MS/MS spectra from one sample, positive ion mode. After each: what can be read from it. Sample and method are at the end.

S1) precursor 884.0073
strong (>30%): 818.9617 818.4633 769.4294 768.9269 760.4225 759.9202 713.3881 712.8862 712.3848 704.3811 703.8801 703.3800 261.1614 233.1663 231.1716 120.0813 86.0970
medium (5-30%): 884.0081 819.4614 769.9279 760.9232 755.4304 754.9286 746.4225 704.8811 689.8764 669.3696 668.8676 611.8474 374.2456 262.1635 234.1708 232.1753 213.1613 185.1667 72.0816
By mass alone: 120.0813 C8H10N+, 86.0970 C5H12N+, 72.0816 C4H10N+. Eluted at 288 s.

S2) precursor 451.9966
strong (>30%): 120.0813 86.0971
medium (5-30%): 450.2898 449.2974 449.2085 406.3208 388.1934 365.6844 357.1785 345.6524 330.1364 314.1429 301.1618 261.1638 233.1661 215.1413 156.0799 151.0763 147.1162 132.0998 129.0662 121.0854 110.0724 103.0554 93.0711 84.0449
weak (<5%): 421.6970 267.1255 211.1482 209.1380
By mass alone: 120.0813 C8H10N+, 103.0554 C8H7+, 93.0711 C7H9+, 86.0971 C5H12N+, 84.0449 C4H6NO+. Eluted at 290 s.

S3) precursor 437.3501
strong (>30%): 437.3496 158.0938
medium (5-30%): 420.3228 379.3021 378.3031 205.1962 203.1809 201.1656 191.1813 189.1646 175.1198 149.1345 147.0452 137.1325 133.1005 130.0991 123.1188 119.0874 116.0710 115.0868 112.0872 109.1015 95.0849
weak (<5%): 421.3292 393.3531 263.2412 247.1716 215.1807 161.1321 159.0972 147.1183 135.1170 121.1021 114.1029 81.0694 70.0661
Probably FA 18:2 amide of arginine, C24H44N4O3, as [M+H]+. Eluted at 381 s.
Peak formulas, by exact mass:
- m/z 70.0661 C4H8N+
- m/z 81.0694 C6H9+
- m/z 95.0849 C7H11+
- m/z 109.1015 C8H13+
- m/z 112.0872 C5H10N3+
- m/z 114.1029 C5H12N3+
- m/z 115.0868 C5H11N2O+
- m/z 116.0710 C5H10NO2+
- m/z 119.0874 C9H11+
- m/z 121.1021 C9H13+
- m/z 123.1188 C9H15+
- m/z 130.0991 C5H12N3O+
- m/z 135.1170 C10H15+
- m/z 137.1325 C10H17+
- m/z 147.0452 C9H7O2+
- m/z 147.1183 C11H15+
- m/z 149.1345 C11H17+
- m/z 158.0938 C6H12N3O2+
- m/z 175.1198 C6H15N4O2+
- m/z 189.1646 C14H21+
- m/z 191.1813 C14H23+
- m/z 201.1656 C15H21+
- m/z 203.1809 C15H23+
- m/z 205.1962 C15H25+
- m/z 215.1807 C16H23+
- m/z 247.1716 C16H23O2+ (loss of C8H22N4O)
- m/z 378.3031 C23H40NO3+ (loss of CH5N3)
- m/z 420.3228 C24H42N3O3+ (loss of NH3)
- m/z 437.3496 precursor

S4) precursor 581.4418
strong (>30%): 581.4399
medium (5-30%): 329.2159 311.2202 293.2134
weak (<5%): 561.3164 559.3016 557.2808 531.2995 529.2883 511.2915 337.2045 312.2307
Ion C32H62NaO7+, likely [M+Na]+ of C32H62O7; structure open. Another ion of the same compound would help confirm this. Eluted at 420 s.
Peak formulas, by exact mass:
- m/z 293.2134 C18H29O3+
- m/z 311.2202 C16H32NaO4+
- m/z 581.4399 precursor

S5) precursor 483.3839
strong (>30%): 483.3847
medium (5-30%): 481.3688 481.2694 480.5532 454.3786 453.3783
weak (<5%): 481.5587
Tentative formulas, best first: C32H51O3+ 0.28. Eluted at 501 s.

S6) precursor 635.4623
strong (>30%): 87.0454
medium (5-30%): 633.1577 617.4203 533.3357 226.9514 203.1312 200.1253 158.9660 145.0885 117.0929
By mass alone: 117.0929 C6H13O2+, 87.0454 C4H7O2+. Eluted at 560 s.

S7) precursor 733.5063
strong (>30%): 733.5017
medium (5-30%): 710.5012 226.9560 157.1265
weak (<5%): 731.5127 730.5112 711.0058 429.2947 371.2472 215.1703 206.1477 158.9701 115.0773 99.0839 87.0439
By mass alone: 115.0773 C6H11O2+, 87.0439 C4H7O2+. Eluted at 627 s.

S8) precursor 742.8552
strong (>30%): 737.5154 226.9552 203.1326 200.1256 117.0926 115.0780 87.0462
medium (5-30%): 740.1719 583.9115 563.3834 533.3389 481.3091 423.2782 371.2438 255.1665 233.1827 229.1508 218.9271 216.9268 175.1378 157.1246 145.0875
By mass alone: 145.0875 C7H13O3+, 117.0926 C6H13O2+. Eluted at 632 s.

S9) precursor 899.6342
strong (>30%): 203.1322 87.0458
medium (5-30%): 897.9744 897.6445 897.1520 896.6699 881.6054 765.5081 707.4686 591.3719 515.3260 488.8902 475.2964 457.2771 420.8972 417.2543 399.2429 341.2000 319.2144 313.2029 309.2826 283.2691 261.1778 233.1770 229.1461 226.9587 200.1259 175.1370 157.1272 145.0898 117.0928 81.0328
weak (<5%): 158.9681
By mass alone: 117.0928 C6H13O2+, 87.0458 C4H7O2+. Eluted at 651 s.

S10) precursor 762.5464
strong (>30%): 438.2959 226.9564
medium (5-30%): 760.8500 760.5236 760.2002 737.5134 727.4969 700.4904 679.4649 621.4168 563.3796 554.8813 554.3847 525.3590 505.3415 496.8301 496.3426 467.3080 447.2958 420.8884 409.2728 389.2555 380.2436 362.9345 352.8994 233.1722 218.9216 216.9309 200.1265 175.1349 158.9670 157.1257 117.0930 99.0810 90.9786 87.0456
By mass alone: 117.0930 C6H13O2+, 87.0456 C4H7O2+. Eluted at 685 s.

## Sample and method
Species: Mus musculus
MS platform: maXis
Preparation in this study: C18 reversed-phase UHPLC, Bruker maXis Impact QTOF, positive polarity LC-MS/MS.
Method: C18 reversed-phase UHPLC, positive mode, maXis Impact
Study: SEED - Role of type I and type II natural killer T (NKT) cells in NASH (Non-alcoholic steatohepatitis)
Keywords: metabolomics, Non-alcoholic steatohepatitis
